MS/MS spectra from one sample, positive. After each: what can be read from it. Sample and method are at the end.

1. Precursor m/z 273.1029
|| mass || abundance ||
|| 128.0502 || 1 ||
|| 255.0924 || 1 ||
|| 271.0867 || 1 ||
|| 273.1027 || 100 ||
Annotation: Ion C18H13N2O+, likely [M+H]+ of C18H12N2O; structure open. Confidence 0.89. Retention 601 s.
Peak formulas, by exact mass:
  273.1027: precursor
  255.0924: C18H11N2+ (loss of H2O)
  128.0502: C9H6N+ (loss of C9H7NO)

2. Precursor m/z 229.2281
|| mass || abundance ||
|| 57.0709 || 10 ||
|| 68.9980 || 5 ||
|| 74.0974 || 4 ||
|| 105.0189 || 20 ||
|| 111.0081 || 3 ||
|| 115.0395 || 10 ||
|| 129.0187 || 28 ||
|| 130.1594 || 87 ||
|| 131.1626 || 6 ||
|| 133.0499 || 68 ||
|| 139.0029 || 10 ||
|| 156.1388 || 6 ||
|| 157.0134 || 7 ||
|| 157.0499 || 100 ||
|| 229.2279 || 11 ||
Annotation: Ion C13H29N2O+, likely [M+H]+ of C13H28N2O; structure open. Some main peaks are unassigned, so the spectrum may be mixed. Retention 612 s.

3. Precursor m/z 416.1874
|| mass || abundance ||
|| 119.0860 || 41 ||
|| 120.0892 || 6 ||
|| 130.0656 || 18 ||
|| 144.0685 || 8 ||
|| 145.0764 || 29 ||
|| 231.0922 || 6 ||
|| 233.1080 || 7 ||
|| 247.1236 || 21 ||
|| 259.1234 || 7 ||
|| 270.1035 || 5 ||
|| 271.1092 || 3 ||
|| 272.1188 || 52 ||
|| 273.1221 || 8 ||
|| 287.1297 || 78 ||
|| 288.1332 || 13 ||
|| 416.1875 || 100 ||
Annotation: Low-mass fragments fit 145.0764 C9H9N2+, 130.0656 C9H8N+, 119.0860 C9H11+. Often a marker: 130.0656 (indole methylene); isomers are possible. Retention 599 s.

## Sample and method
Species: Homo sapiens
Instrument: Q Exactive
Run details: treatment: Propionate; material: cultured cells; time: 24 h
Title: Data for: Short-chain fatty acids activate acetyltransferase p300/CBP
